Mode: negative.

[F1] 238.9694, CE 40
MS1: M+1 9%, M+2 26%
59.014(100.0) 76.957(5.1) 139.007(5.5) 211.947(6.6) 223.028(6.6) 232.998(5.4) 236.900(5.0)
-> Ion formula probably C6H7O6S2-. This scan alone may not settle the call. RT 16.8 min.
Peak assignments: 59.014: C2H3O2- (C4H4O4S2 lost) | 139.007: C3H7O4S- (C3O2S lost)
Candidates for C6H8O6S2 [M-H]-, with the chance of each: Sulfanegen, O=C(O)C1(O)CSC(O)(C(=O)O)CS1, p=0.28 | 5-formyloxy-2,5-dihydroxy-1,4-dithiane-2-carboxylic acid, O=COC1(O)CSC(O)(C(=O)O)CS1, p=0.09 | none of these, p=0.63

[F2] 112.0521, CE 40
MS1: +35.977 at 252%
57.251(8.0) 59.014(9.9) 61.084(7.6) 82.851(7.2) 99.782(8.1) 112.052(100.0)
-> Ion formula probably C4H6N3O-. This scan alone may not settle the call. RT 16.8 min.

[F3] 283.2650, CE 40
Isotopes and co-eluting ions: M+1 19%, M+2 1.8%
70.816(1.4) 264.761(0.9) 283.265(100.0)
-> Composition C18H35O2-; not identified further. This scan alone may not settle the call. RT 16.8 min.

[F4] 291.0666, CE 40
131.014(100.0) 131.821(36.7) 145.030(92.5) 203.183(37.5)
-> Ion formula probably C18H11O4-. This scan alone may not settle the call. The spectrum may be mixed. RT 16.8 min.
Peak assignments: 145.030: C9H5O2- (C9H6O2 lost)

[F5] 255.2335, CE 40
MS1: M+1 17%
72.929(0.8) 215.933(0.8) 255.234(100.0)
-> Ion formula probably C16H31O2-. This scan alone may not settle the call. RT 16.9 min.

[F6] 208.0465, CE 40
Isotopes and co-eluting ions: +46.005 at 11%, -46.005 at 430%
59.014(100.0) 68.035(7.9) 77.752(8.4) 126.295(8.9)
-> Ion formula probably C6H10NO7-. This scan alone may not settle the call. RT 16.9 min.
Peak assignments: 59.014: C2H3O2- (C4H7NO5 lost)

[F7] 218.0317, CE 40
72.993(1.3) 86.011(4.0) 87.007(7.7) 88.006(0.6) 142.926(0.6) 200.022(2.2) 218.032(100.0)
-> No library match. Formula: undetermined. Losses from the precursor: H2O to 200.022. RT 16.9 min.

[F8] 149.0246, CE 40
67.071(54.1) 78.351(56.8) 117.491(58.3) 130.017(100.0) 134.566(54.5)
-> Ion formula probably C8H5O3-. This scan alone may not settle the call. Some main peaks are unassigned, so the spectrum may be mixed. RT 16.9 min.

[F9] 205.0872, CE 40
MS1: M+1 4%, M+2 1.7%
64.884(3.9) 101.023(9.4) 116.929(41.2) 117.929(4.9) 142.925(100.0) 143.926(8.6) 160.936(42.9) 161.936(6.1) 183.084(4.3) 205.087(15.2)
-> Reads as inorganic or metal-containing ion. RT 16.9 min.

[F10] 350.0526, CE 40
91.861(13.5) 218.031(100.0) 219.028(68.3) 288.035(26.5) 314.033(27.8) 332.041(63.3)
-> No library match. Tentative formulas, best first: C16H11ClF2N3O2- (score 0.14, explains 78%). Losses from the precursor: H2O to 332.041. RT 16.9 min.

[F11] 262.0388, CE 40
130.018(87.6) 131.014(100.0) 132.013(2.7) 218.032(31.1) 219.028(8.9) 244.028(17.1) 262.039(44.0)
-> Reads as metal adduct ion. RT 16.9 min.

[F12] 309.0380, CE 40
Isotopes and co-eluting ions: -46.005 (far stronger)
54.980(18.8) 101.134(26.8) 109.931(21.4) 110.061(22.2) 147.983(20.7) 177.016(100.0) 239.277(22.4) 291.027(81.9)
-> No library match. Tentative formulas, best first: C12H9N2O8- (score 0.25, explains 50%). Losses from the precursor: H2O to 291.027. RT 16.9 min.

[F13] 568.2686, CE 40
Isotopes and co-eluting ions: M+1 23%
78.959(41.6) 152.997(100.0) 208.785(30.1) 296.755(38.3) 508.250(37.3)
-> Composition C28H43NO9P-; not identified further. Likely class: Glycerophospholipids. This scan alone may not settle the call. RT 16.9 min.
Peak assignments: 78.959: O3P- | 152.997: C3H6O5P- | 508.250: C26H39NO7P- (C2H4O2 lost)

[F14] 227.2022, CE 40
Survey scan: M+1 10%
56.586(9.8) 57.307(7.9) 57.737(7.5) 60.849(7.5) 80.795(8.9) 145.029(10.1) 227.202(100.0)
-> Ion formula probably C14H27O2-. This scan alone may not settle the call. RT 17.0 min.

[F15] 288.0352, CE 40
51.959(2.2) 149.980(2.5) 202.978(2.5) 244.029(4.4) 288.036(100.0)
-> Reads as inorganic or metal-containing ion. RT 17.0 min.

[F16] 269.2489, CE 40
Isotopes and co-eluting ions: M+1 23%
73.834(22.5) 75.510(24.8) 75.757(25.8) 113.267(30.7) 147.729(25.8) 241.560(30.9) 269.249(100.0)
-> Ion formula probably C17H33O2-. This scan alone may not settle the call. RT 17.0 min.

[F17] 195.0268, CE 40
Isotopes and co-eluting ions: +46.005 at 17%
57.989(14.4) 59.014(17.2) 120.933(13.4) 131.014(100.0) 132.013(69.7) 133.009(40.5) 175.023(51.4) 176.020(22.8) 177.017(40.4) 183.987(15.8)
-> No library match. Formula: undetermined. Losses from the precursor: H2O to 177.017. RT 17.0 min.

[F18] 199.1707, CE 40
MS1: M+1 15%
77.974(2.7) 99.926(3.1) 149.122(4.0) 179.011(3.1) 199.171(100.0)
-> Ion formula probably C12H23O2-. This scan alone may not settle the call. RT 17.0 min.

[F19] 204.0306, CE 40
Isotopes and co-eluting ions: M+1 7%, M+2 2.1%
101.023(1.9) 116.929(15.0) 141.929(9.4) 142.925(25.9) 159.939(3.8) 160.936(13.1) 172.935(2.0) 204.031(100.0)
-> Reads as inorganic or metal-containing ion. RT 17.0 min.

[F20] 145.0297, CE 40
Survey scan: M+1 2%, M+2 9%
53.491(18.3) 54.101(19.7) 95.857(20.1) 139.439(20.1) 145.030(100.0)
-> Ion formula probably C9H5O2-. This scan alone may not settle the call. RT 17.0 min.

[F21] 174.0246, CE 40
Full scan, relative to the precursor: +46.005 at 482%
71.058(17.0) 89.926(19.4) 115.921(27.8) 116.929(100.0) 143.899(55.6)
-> Reads as inorganic or metal-containing ion. RT 17.0 min.

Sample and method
Organism or sample type: Mus musculus
Acquired on: Thermo Q Exactive HF hybrid Orbitrap
This injection: material: anterior cingulate cortex; strain: C57 (wild-type control for Shank3b); genotype: wild type; treatment: WT; chromatography: Reversed phase; Thermo Hypersil GOLD aQ (100 x 2.1mm,1.9um); sample source: Anterior Cingulate Cortex
Title: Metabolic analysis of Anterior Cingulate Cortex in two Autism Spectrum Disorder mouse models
